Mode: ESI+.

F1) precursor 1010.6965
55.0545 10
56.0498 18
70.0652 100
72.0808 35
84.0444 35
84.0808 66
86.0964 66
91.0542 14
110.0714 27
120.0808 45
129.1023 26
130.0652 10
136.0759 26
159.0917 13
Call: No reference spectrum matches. No formula scored well. Low-mass fragments fit 159.0917 C10H11N2+, 136.0759 C8H10NO+, 130.0652 C9H8N+, 110.0714 C5H8N3+, 91.0542 C7H7+, 86.0964 C5H12N+, 84.0808 C5H10N+, 84.0444 C4H6NO+, 72.0808 C4H10N+, 70.0652 C4H8N+, 56.0498 C3H6N+, 55.0545 C4H7+. Commonly read as 136.0759 (tyrosine immonium), 110.0714 (histidine immonium), 86.0964 (leucine or isoleucine immonium), though other structures fit. tR 316 s.

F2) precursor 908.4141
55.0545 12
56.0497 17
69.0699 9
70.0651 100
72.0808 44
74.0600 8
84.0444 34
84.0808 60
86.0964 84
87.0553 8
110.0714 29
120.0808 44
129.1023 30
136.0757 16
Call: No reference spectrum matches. No formula scored well. Low-mass fragments fit 136.0757 C8H10NO+, 110.0714 C5H8N3+, 87.0553 C3H7N2O+, 86.0964 C5H12N+, 84.0808 C5H10N+, 84.0444 C4H6NO+, 74.0600 C3H8NO+, 72.0808 C4H10N+, 70.0651 C4H8N+, 69.0699 C5H9+, 56.0497 C3H6N+, 55.0545 C4H7+. Commonly read as 136.0757 (tyrosine immonium), 110.0714 (histidine immonium), 86.0964 (leucine or isoleucine immonium), though other structures fit. tR 316 s.

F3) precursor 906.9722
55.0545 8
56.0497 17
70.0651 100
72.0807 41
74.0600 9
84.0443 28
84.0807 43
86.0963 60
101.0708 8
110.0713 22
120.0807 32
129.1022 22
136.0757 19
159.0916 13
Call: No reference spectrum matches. No formula scored well. Low-mass fragments fit 159.0916 C10H11N2+, 136.0757 C8H10NO+, 110.0713 C5H8N3+, 101.0708 C4H9N2O+, 86.0963 C5H12N+, 84.0807 C5H10N+, 84.0443 C4H6NO+, 74.0600 C3H8NO+, 72.0807 C4H10N+, 70.0651 C4H8N+, 56.0497 C3H6N+, 55.0545 C4H7+. Commonly read as 136.0757 (tyrosine immonium), 110.0713 (histidine immonium), 86.0963 (leucine or isoleucine immonium), though other structures fit. tR 317 s.

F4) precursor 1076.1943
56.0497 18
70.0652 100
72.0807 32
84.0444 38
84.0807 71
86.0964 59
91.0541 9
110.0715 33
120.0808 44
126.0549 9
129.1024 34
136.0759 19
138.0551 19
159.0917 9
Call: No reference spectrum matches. No formula scored well. Low-mass fragments fit 159.0917 C10H11N2+, 138.0551 C7H8NO2+, 136.0759 C8H10NO+, 126.0549 C6H8NO2+, 110.0715 C5H8N3+, 91.0541 C7H7+, 86.0964 C5H12N+, 84.0807 C5H10N+, 84.0444 C4H6NO+, 72.0807 C4H10N+, 70.0652 C4H8N+, 56.0497 C3H6N+. Commonly read as 136.0759 (tyrosine immonium), 110.0715 (histidine immonium), 86.0964 (leucine or isoleucine immonium), though other structures fit. tR 318 s.

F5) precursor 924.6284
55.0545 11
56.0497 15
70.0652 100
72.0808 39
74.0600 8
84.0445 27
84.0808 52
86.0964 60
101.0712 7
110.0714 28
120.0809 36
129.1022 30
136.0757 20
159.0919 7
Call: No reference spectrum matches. No formula scored well. Low-mass fragments fit 159.0919 C10H11N2+, 136.0757 C8H10NO+, 110.0714 C5H8N3+, 101.0712 C4H9N2O+, 86.0964 C5H12N+, 84.0808 C5H10N+, 84.0445 C4H6NO+, 74.0600 C3H8NO+, 72.0808 C4H10N+, 70.0652 C4H8N+, 56.0497 C3H6N+, 55.0545 C4H7+. Commonly read as 136.0757 (tyrosine immonium), 110.0714 (histidine immonium), 86.0964 (leucine or isoleucine immonium), though other structures fit. tR 318 s.

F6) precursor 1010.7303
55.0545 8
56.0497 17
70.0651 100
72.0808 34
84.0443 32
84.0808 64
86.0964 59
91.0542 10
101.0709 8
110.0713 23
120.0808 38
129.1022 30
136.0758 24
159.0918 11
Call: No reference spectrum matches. No formula scored well. Low-mass fragments fit 159.0918 C10H11N2+, 136.0758 C8H10NO+, 110.0713 C5H8N3+, 101.0709 C4H9N2O+, 91.0542 C7H7+, 86.0964 C5H12N+, 84.0808 C5H10N+, 84.0443 C4H6NO+, 72.0808 C4H10N+, 70.0651 C4H8N+, 56.0497 C3H6N+, 55.0545 C4H7+. Commonly read as 136.0758 (tyrosine immonium), 110.0713 (histidine immonium), 86.0964 (leucine or isoleucine immonium), though other structures fit. tR 318 s.

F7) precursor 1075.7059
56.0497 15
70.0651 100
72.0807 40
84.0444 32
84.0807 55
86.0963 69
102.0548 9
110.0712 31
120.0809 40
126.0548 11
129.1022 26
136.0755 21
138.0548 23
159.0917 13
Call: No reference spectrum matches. No formula scored well. Low-mass fragments fit 159.0917 C10H11N2+, 138.0548 C7H8NO2+, 136.0755 C8H10NO+, 126.0548 C6H8NO2+, 110.0712 C5H8N3+, 102.0548 C4H8NO2+, 86.0963 C5H12N+, 84.0807 C5H10N+, 84.0444 C4H6NO+, 72.0807 C4H10N+, 70.0651 C4H8N+, 56.0497 C3H6N+. Commonly read as 136.0755 (tyrosine immonium), 110.0712 (histidine immonium), 86.0963 (leucine or isoleucine immonium), though other structures fit. tR 318 s.

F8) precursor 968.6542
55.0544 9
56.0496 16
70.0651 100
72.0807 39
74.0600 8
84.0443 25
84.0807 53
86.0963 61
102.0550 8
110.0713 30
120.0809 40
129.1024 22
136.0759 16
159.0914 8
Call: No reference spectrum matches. No formula scored well. Low-mass fragments fit 159.0914 C10H11N2+, 136.0759 C8H10NO+, 110.0713 C5H8N3+, 102.0550 C4H8NO2+, 86.0963 C5H12N+, 84.0807 C5H10N+, 84.0443 C4H6NO+, 74.0600 C3H8NO+, 72.0807 C4H10N+, 70.0651 C4H8N+, 56.0496 C3H6N+, 55.0544 C4H7+. Commonly read as 136.0759 (tyrosine immonium), 110.0713 (histidine immonium), 86.0963 (leucine or isoleucine immonium), though other structures fit. tR 318 s.

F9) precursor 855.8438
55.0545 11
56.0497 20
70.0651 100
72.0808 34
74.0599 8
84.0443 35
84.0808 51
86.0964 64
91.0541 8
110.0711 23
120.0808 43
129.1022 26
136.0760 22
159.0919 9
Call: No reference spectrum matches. No formula scored well. Low-mass fragments fit 159.0919 C10H11N2+, 136.0760 C8H10NO+, 110.0711 C5H8N3+, 91.0541 C7H7+, 86.0964 C5H12N+, 84.0808 C5H10N+, 84.0443 C4H6NO+, 74.0599 C3H8NO+, 72.0808 C4H10N+, 70.0651 C4H8N+, 56.0497 C3H6N+, 55.0545 C4H7+. Commonly read as 136.0760 (tyrosine immonium), 110.0711 (histidine immonium), 86.0964 (leucine or isoleucine immonium), though other structures fit. tR 319 s.

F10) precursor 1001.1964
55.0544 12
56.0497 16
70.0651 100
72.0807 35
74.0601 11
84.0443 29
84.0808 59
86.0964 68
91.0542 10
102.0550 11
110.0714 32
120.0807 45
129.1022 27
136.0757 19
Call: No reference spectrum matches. No formula scored well. Low-mass fragments fit 136.0757 C8H10NO+, 110.0714 C5H8N3+, 102.0550 C4H8NO2+, 91.0542 C7H7+, 86.0964 C5H12N+, 84.0808 C5H10N+, 84.0443 C4H6NO+, 74.0601 C3H8NO+, 72.0807 C4H10N+, 70.0651 C4H8N+, 56.0497 C3H6N+, 55.0544 C4H7+. Commonly read as 136.0757 (tyrosine immonium), 110.0714 (histidine immonium), 86.0964 (leucine or isoleucine immonium), though other structures fit. tR 319 s.

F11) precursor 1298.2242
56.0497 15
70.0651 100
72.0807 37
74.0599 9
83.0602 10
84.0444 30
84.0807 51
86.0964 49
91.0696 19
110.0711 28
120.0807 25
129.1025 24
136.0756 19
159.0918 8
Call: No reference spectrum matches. No formula scored well. Low-mass fragments fit 159.0918 C10H11N2+, 136.0756 C8H10NO+, 110.0711 C5H8N3+, 86.0964 C5H12N+, 84.0807 C5H10N+, 84.0444 C4H6NO+, 83.0602 C4H7N2+, 74.0599 C3H8NO+, 72.0807 C4H10N+, 70.0651 C4H8N+, 56.0497 C3H6N+. Commonly read as 136.0756 (tyrosine immonium), 110.0711 (histidine immonium), 86.0964 (leucine or isoleucine immonium), though other structures fit. tR 320 s.

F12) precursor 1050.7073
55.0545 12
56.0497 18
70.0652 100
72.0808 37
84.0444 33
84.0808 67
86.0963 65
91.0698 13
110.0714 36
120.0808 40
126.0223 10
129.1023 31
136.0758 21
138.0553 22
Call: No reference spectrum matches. No formula scored well. Low-mass fragments fit 138.0553 C7H8NO2+, 136.0758 C8H10NO+, 110.0714 C5H8N3+, 86.0963 C5H12N+, 84.0808 C5H10N+, 84.0444 C4H6NO+, 72.0808 C4H10N+, 70.0652 C4H8N+, 56.0497 C3H6N+, 55.0545 C4H7+. Commonly read as 136.0758 (tyrosine immonium), 110.0714 (histidine immonium), 86.0963 (leucine or isoleucine immonium), though other structures fit. tR 320 s.

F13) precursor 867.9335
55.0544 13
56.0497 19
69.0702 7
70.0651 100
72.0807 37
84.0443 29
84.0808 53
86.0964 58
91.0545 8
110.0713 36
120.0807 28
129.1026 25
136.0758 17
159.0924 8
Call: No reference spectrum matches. No formula scored well. Low-mass fragments fit 136.0758 C8H10NO+, 110.0713 C5H8N3+, 91.0545 C7H7+, 86.0964 C5H12N+, 84.0808 C5H10N+, 84.0443 C4H6NO+, 72.0807 C4H10N+, 70.0651 C4H8N+, 69.0702 C5H9+, 56.0497 C3H6N+, 55.0544 C4H7+. Commonly read as 136.0758 (tyrosine immonium), 110.0713 (histidine immonium), 86.0964 (leucine or isoleucine immonium), though other structures fit. tR 321 s.

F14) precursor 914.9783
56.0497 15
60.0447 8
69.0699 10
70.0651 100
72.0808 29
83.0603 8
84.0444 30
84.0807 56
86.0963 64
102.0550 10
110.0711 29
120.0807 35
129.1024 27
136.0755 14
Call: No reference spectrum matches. No formula scored well. Low-mass fragments fit 136.0755 C8H10NO+, 110.0711 C5H8N3+, 102.0550 C4H8NO2+, 86.0963 C5H12N+, 84.0807 C5H10N+, 84.0444 C4H6NO+, 83.0603 C4H7N2+, 72.0808 C4H10N+, 70.0651 C4H8N+, 69.0699 C5H9+, 60.0447 C2H6NO+, 56.0497 C3H6N+. Commonly read as 110.0711 (histidine immonium), 86.0963 (leucine or isoleucine immonium), 84.0807 (lysine or pipecolate immonium), though other structures fit. tR 321 s.

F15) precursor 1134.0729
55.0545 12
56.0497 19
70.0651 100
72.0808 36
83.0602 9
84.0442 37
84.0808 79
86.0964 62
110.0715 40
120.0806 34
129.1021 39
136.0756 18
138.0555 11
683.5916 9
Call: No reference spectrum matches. No formula scored well. Low-mass fragments fit 138.0555 C7H8NO2+, 136.0756 C8H10NO+, 110.0715 C5H8N3+, 86.0964 C5H12N+, 84.0808 C5H10N+, 84.0442 C4H6NO+, 83.0602 C4H7N2+, 72.0808 C4H10N+, 70.0651 C4H8N+, 56.0497 C3H6N+, 55.0545 C4H7+. Commonly read as 136.0756 (tyrosine immonium), 110.0715 (histidine immonium), 86.0964 (leucine or isoleucine immonium), though other structures fit. tR 323 s.

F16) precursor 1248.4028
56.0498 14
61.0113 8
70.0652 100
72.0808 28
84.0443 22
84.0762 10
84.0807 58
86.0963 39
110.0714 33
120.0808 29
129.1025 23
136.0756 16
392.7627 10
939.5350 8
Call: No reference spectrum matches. No formula scored well. Low-mass fragments fit 136.0756 C8H10NO+, 110.0714 C5H8N3+, 86.0963 C5H12N+, 84.0807 C5H10N+, 84.0443 C4H6NO+, 72.0808 C4H10N+, 70.0652 C4H8N+, 56.0498 C3H6N+. Commonly read as 136.0756 (tyrosine immonium), 110.0714 (histidine immonium), 86.0963 (leucine or isoleucine immonium), though other structures fit. tR 324 s.

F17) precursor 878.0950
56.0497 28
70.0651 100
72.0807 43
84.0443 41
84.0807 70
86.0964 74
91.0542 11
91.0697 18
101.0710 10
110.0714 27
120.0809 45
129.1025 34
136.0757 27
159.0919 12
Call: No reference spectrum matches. No formula scored well. Low-mass fragments fit 159.0919 C10H11N2+, 136.0757 C8H10NO+, 110.0714 C5H8N3+, 101.0710 C4H9N2O+, 91.0542 C7H7+, 86.0964 C5H12N+, 84.0807 C5H10N+, 84.0443 C4H6NO+, 72.0807 C4H10N+, 70.0651 C4H8N+, 56.0497 C3H6N+. Commonly read as 136.0757 (tyrosine immonium), 110.0714 (histidine immonium), 86.0964 (leucine or isoleucine immonium), though other structures fit. tR 324 s.

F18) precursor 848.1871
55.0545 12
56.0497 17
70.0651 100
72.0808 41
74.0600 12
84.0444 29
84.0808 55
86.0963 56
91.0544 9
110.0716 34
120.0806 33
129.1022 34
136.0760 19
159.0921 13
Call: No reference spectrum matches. No formula scored well. Low-mass fragments fit 159.0921 C10H11N2+, 136.0760 C8H10NO+, 110.0716 C5H8N3+, 91.0544 C7H7+, 86.0963 C5H12N+, 84.0808 C5H10N+, 84.0444 C4H6NO+, 74.0600 C3H8NO+, 72.0808 C4H10N+, 70.0651 C4H8N+, 56.0497 C3H6N+, 55.0545 C4H7+. Commonly read as 136.0760 (tyrosine immonium), 110.0716 (histidine immonium), 86.0963 (leucine or isoleucine immonium), though other structures fit. tR 325 s.

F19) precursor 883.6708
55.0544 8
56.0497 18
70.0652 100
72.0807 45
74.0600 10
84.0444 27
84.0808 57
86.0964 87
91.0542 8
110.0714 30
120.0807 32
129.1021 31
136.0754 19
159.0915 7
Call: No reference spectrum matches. No formula scored well. Low-mass fragments fit 159.0915 C10H11N2+, 136.0754 C8H10NO+, 110.0714 C5H8N3+, 91.0542 C7H7+, 86.0964 C5H12N+, 84.0808 C5H10N+, 84.0444 C4H6NO+, 74.0600 C3H8NO+, 72.0807 C4H10N+, 70.0652 C4H8N+, 56.0497 C3H6N+, 55.0544 C4H7+. Commonly read as 136.0754 (tyrosine immonium), 110.0714 (histidine immonium), 86.0964 (leucine or isoleucine immonium), though other structures fit. tR 326 s.

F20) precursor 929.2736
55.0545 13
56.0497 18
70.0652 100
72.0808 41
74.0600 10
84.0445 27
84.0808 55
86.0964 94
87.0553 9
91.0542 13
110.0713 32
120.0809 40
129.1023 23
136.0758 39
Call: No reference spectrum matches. No formula scored well. Low-mass fragments fit 136.0758 C8H10NO+, 110.0713 C5H8N3+, 91.0542 C7H7+, 87.0553 C3H7N2O+, 86.0964 C5H12N+, 84.0808 C5H10N+, 84.0445 C4H6NO+, 74.0600 C3H8NO+, 72.0808 C4H10N+, 70.0652 C4H8N+, 56.0497 C3H6N+, 55.0545 C4H7+. Commonly read as 136.0758 (tyrosine immonium), 110.0713 (histidine immonium), 86.0964 (leucine or isoleucine immonium), though other structures fit. tR 327 s.

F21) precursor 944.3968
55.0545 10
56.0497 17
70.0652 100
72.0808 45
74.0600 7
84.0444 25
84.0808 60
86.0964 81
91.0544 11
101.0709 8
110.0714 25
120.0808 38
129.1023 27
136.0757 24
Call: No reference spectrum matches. No formula scored well. Low-mass fragments fit 136.0757 C8H10NO+, 110.0714 C5H8N3+, 101.0709 C4H9N2O+, 91.0544 C7H7+, 86.0964 C5H12N+, 84.0808 C5H10N+, 84.0444 C4H6NO+, 74.0600 C3H8NO+, 72.0808 C4H10N+, 70.0652 C4H8N+, 56.0497 C3H6N+, 55.0545 C4H7+. Commonly read as 136.0757 (tyrosine immonium), 110.0714 (histidine immonium), 86.0964 (leucine or isoleucine immonium), though other structures fit. tR 328 s.

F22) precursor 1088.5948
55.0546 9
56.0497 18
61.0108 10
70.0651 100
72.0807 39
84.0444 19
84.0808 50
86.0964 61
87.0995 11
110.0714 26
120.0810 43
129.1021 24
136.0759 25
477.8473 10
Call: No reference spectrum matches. No formula scored well. Low-mass fragments fit 136.0759 C8H10NO+, 110.0714 C5H8N3+, 86.0964 C5H12N+, 84.0808 C5H10N+, 84.0444 C4H6NO+, 72.0807 C4H10N+, 70.0651 C4H8N+, 56.0497 C3H6N+, 55.0546 C4H7+. Commonly read as 136.0759 (tyrosine immonium), 110.0714 (histidine immonium), 86.0964 (leucine or isoleucine immonium), though other structures fit. tR 329 s.

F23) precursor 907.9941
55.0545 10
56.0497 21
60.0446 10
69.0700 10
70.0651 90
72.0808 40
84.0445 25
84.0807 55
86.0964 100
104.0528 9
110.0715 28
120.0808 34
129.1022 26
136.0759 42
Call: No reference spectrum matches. No formula scored well. Low-mass fragments fit 136.0759 C8H10NO+, 110.0715 C5H8N3+, 86.0964 C5H12N+, 84.0807 C5H10N+, 84.0445 C4H6NO+, 72.0808 C4H10N+, 70.0651 C4H8N+, 69.0700 C5H9+, 60.0446 C2H6NO+, 56.0497 C3H6N+, 55.0545 C4H7+. Commonly read as 136.0759 (tyrosine immonium), 110.0715 (histidine immonium), 86.0964 (leucine or isoleucine immonium), though other structures fit. tR 332 s.

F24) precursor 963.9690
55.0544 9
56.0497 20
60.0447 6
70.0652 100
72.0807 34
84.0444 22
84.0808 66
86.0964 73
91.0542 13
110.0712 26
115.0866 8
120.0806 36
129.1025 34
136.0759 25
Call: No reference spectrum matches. No formula scored well. Low-mass fragments fit 136.0759 C8H10NO+, 115.0866 C5H11N2O+, 110.0712 C5H8N3+, 91.0542 C7H7+, 86.0964 C5H12N+, 84.0808 C5H10N+, 84.0444 C4H6NO+, 72.0807 C4H10N+, 70.0652 C4H8N+, 60.0447 C2H6NO+, 56.0497 C3H6N+, 55.0544 C4H7+. Commonly read as 136.0759 (tyrosine immonium), 110.0712 (histidine immonium), 86.0964 (leucine or isoleucine immonium), though other structures fit. tR 332 s.

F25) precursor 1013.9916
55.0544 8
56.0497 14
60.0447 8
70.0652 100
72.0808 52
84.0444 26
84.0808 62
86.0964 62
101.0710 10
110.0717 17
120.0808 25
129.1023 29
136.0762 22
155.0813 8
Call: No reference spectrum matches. No formula scored well. Low-mass fragments fit 155.0813 C7H11N2O2+, 136.0762 C8H10NO+, 101.0710 C4H9N2O+, 86.0964 C5H12N+, 84.0808 C5H10N+, 84.0444 C4H6NO+, 72.0808 C4H10N+, 70.0652 C4H8N+, 60.0447 C2H6NO+, 56.0497 C3H6N+, 55.0544 C4H7+. Commonly read as 136.0762 (tyrosine immonium), 86.0964 (leucine or isoleucine immonium), 84.0808 (lysine or pipecolate immonium), though other structures fit. tR 332 s.

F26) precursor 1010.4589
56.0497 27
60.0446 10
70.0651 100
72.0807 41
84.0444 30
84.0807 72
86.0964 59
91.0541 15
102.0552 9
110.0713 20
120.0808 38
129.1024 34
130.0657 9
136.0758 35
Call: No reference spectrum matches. No formula scored well. Low-mass fragments fit 136.0758 C8H10NO+, 130.0657 C9H8N+, 110.0713 C5H8N3+, 102.0552 C4H8NO2+, 91.0541 C7H7+, 86.0964 C5H12N+, 84.0807 C5H10N+, 84.0444 C4H6NO+, 72.0807 C4H10N+, 70.0651 C4H8N+, 60.0446 C2H6NO+, 56.0497 C3H6N+. Commonly read as 136.0758 (tyrosine immonium), 110.0713 (histidine immonium), 86.0964 (leucine or isoleucine immonium), though other structures fit. tR 336 s.

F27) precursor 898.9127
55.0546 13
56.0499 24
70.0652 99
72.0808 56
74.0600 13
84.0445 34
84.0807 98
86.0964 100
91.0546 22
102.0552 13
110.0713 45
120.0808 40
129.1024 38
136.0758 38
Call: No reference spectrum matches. No formula scored well. Low-mass fragments fit 136.0758 C8H10NO+, 110.0713 C5H8N3+, 102.0552 C4H8NO2+, 91.0546 C7H7+, 86.0964 C5H12N+, 84.0807 C5H10N+, 84.0445 C4H6NO+, 74.0600 C3H8NO+, 72.0808 C4H10N+, 70.0652 C4H8N+, 56.0499 C3H6N+, 55.0546 C4H7+. Commonly read as 136.0758 (tyrosine immonium), 110.0713 (histidine immonium), 91.0546 (benzyl or tropylium), though other structures fit. tR 337 s.

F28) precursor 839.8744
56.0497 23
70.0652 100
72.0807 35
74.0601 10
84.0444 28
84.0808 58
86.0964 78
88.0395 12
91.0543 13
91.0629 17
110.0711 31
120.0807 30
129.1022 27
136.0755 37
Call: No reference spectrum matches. No formula scored well. Low-mass fragments fit 136.0755 C8H10NO+, 110.0711 C5H8N3+, 91.0543 C7H7+, 88.0395 C3H6NO2+, 86.0964 C5H12N+, 84.0808 C5H10N+, 84.0444 C4H6NO+, 74.0601 C3H8NO+, 72.0807 C4H10N+, 70.0652 C4H8N+, 56.0497 C3H6N+. Commonly read as 136.0755 (tyrosine immonium), 110.0711 (histidine immonium), 86.0964 (leucine or isoleucine immonium), though other structures fit. tR 338 s.

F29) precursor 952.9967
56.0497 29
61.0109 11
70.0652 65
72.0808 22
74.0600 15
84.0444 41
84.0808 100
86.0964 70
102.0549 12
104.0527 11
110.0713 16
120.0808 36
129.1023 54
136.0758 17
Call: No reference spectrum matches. No formula scored well. Low-mass fragments fit 136.0758 C8H10NO+, 110.0713 C5H8N3+, 102.0549 C4H8NO2+, 86.0964 C5H12N+, 84.0808 C5H10N+, 84.0444 C4H6NO+, 74.0600 C3H8NO+, 72.0808 C4H10N+, 70.0652 C4H8N+, 56.0497 C3H6N+. Commonly read as 136.0758 (tyrosine immonium), 110.0713 (histidine immonium), 86.0964 (leucine or isoleucine immonium), though other structures fit. tR 346 s.

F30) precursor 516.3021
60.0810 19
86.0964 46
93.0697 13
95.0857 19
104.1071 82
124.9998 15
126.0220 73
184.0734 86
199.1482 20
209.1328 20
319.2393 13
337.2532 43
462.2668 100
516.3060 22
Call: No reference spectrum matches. No formula scored well. Low-mass fragments fit 104.1071 C5H14NO+, 95.0857 C7H11+, 93.0697 C7H9+, 86.0964 C5H12N+, 60.0810 C3H10N+. Commonly read as 104.1071 (choline), though other structures fit. tR 404 s.

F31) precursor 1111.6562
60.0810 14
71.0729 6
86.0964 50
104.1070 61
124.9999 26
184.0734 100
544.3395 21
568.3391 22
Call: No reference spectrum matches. No formula scored well. Low-mass fragments fit 104.1070 C5H14NO+, 86.0964 C5H12N+, 60.0810 C3H10N+. Commonly read as 104.1070 (choline), though other structures fit. tR 437 s.

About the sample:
Source: Mus musculus
Mass spectrometer: Q Exactive
Preparation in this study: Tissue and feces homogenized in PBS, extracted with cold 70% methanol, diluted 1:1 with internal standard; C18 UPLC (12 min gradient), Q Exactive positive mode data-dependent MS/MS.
Extract: 70% methanol
Material: liver
Title: BAAT knockout mouse metabolome
